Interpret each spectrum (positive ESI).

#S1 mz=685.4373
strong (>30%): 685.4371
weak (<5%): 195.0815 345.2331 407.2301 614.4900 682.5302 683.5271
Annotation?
Composition C42H63NaO4P+; not identified further. This ion alone may not settle the call. Eluted at 7.9 min.

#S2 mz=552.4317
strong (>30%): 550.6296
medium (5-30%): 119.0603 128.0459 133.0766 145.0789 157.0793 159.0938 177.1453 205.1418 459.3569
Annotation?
Fragments with one fitting formula: 133.0766 C8H9N2+, 119.0603 C7H7N2+. No confident formula. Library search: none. Eluted at 8.0 min.

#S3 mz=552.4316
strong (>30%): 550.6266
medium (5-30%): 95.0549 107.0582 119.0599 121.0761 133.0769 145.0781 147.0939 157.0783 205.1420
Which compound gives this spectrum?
Fragments with one fitting formula: 121.0761 C7H9N2+, 119.0599 C7H7N2+. No confident formula. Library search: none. Eluted at 8.0 min.

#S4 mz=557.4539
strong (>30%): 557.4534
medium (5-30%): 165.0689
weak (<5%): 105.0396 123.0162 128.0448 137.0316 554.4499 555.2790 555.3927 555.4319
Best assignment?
No confident formula. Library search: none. Eluted at 8.2 min.

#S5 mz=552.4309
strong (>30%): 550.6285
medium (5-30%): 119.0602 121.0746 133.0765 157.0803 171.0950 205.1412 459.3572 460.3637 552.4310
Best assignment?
Fragments with one fitting formula: 133.0765 C8H9N2+, 119.0602 C7H7N2+. No confident formula. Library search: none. Eluted at 8.2 min.

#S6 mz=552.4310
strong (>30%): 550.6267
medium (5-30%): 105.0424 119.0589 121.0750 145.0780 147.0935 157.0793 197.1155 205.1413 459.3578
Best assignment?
No confident formula. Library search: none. Eluted at 8.2 min.

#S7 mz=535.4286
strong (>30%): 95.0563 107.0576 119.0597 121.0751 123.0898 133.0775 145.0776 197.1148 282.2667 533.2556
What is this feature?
No confident formula. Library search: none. Eluted at 8.4 min.

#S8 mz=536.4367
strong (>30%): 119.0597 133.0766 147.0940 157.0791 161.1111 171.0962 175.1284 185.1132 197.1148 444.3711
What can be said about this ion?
Fragments with one fitting formula: 133.0766 C8H9N2+. No confident formula. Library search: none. Eluted at 9.3 min.

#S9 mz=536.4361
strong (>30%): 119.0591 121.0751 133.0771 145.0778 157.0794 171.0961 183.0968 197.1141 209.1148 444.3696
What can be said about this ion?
No confident formula. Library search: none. Eluted at 9.3 min.

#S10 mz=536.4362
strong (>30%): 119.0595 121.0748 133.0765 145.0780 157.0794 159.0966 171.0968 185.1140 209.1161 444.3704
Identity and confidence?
Fragments with one fitting formula: 133.0765 C8H9N2+. No confident formula. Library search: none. Eluted at 9.4 min.

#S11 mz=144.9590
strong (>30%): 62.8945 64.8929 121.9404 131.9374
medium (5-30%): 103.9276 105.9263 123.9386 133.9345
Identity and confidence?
Reads as inorganic or metal-containing ion. Eluted at 9.4 min.

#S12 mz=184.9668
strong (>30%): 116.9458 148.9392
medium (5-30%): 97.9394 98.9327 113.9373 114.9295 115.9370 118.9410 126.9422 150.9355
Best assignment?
Reads as inorganic or metal-containing ion. Eluted at 9.7 min.

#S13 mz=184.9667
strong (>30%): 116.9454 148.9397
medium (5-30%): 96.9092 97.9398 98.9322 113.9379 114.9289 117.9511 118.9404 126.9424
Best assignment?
Reads as inorganic or metal-containing ion. Eluted at 9.7 min.

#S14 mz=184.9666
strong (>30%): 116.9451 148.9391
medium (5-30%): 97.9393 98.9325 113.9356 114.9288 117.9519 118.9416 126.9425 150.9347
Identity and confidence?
Reads as inorganic or metal-containing ion. Eluted at 9.8 min.

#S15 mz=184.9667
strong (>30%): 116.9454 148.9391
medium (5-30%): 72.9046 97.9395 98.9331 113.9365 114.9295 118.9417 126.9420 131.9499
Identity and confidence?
Reads as inorganic or metal-containing ion. Eluted at 9.9 min.

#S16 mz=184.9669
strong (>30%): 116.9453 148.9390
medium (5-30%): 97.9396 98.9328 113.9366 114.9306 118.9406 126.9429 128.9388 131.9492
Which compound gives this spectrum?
Reads as inorganic or metal-containing ion. Eluted at 9.9 min.

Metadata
Organism or sample type: Lyngbya sp.
MS platform: impact HD
Sample: setting: Palmyra Atoll; latitude and longitude as deposited: 5.89 N, 162.10 W; extract: dichloromethane-methanol (2:1); material: cyanobacterial biomass
Data set: Moorena bouillonii extracts
